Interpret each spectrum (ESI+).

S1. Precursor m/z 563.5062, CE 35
(89.0596, 10000)
(133.0858, 7896)
(177.1121, 3325)
(73.0283, 3206) [C3H5O2+]
(87.0439, 2462) [C4H7O2+]
(221.1382, 2339)
(102.0675, 1584)
(85.1013, 1057) [C6H13+]
(117.0909, 1014) [C6H13O2+]
(356.2933, 980)
Assignment: Tentative composition C36H67O4+. It comes off at 6.7 min.

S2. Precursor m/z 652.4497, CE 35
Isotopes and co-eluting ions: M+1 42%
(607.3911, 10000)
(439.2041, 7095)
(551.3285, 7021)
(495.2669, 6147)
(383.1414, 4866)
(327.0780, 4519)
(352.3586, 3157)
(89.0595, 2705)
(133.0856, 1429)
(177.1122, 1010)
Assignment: Precursor loses C2H7N to 607.3911. Low-mass fragments fit 89.0595 C4H9O2+. It comes off at 6.6 min.

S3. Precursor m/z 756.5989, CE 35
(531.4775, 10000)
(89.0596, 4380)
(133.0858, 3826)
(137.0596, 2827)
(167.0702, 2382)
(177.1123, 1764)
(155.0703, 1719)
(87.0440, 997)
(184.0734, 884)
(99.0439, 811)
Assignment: Ranked ion formulas (unconfirmed): C43H82NO9+, score 0.81. If right, neutral C43H81NO9, [M+H]+. Under C43H82NO9+: peaks explained: 531.4775 C35H63O3+, 167.0702 C9H11O3+, 155.0703 C8H11O3+, 137.0596 C8H9O2+, 99.0439 C5H7O2+, 87.0440 C4H7O2+. The spectrum may be mixed. It comes off at 6.7 min.

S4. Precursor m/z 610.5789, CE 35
(283.2632, 10000) [C18H35O2+]
(610.5779, 5396) [C38H76NO4+ precursor]
(551.5507, 1473)
(537.5366, 1444)
(311.2953, 990) [C20H39O2+]
(313.3221, 688)
(255.2325, 669) [C16H31O2+]
(341.3532, 531)
(327.3383, 531)
(189.9443, 475)
Assignment: The ion is C38H76NO4+. A better scan would help confirm this. It comes off at 6.7 min.

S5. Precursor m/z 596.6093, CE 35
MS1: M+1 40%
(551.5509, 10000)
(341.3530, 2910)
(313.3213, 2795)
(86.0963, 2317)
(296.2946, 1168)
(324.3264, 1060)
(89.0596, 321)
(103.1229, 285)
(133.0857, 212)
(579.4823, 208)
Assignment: Precursor loses C2H7N to 551.5509. Ranked ion formulas (unconfirmed): C37H78N3O2+, score 0.56. Under C37H78N3O2+: fragments: 551.5509 C35H71N2O2+, 341.3530 C21H45N2O+, 324.3264 C21H42NO+, 313.3213 C19H41N2O+, 296.2946 C19H38NO+, 86.0963 C5H12N+. It comes off at 6.7 min.

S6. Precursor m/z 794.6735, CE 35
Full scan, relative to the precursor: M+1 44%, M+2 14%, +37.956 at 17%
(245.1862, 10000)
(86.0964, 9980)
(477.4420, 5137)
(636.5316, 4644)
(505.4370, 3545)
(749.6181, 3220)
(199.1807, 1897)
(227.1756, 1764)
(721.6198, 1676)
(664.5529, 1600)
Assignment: Low-mass fragments fit 86.0964 C5H12N+. It comes off at 6.6 min.

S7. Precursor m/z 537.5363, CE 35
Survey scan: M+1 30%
(537.5358, 10000) [C34H69N2O2+ precursor]
(282.2792, 6138) [C18H36NO+]
(310.3105, 5591) [C20H40NO+]
(299.3058, 4407) [C18H39N2O+]
(327.3372, 3533) [C20H43N2O+]
(72.0807, 2549) [C4H10N+]
(281.2951, 366) [C18H37N2+]
(89.0596, 315)
(71.0854, 311) [C5H11+]
(309.3260, 272) [C20H41N2+]
Assignment: Tentatively N-[2-(hexadecanoylamino)ethyl]hexadecanamide, CCCCCCCCCCCCCCCC(=O)NCCNC(=O)CCCCCCCCCCCCCCC or a related isomer (C34H68N2O2, [M+H]+). It comes off at 6.8 min.
Ranked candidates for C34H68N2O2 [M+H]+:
  51% N-[2-(hexadecanoylamino)ethyl]hexadecanamide, CCCCCCCCCCCCCCCC(=O)NCCNC(=O)CCCCCCCCCCCCCCC
  4% CCCCCCCCCCCCCCCCCC(=O)NCCNC(=O)CCCCCCCCCCCCC (in silico)
  45% something else

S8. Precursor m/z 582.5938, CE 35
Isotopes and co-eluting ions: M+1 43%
(537.5357, 10000) [C34H69N2O2+ (loss of C2H7N)]
(282.2791, 4236) [C18H36NO+]
(310.3105, 3992) [C20H40NO+]
(327.3372, 3135) [C20H43N2O+]
(299.3058, 2961) [C18H39N2O+]
(89.0597, 472)
(133.0860, 395)
(582.5963, 301) [C36H76N3O2+ precursor]
(281.2949, 283)
Assignment: Tentative composition C36H76N3O2+. It comes off at 6.8 min.
Ranked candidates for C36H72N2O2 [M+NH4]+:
  19% N-[2-(hexadecanoylamino)ethyl]octadecanamide, CCCCCCCCCCCCCCCCCC(=O)NCCNC(=O)CCCCCCCCCCCCCCC
  81% something else

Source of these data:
Organism: Homo sapiens
Instrument: Obitrap ID-X Tribrid
Decomposition stage: Skeletonised
Time: 834 days post-mortem
Method: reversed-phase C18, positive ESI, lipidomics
Clinical group: deceased body donor
Material: tibial bone
Dataset: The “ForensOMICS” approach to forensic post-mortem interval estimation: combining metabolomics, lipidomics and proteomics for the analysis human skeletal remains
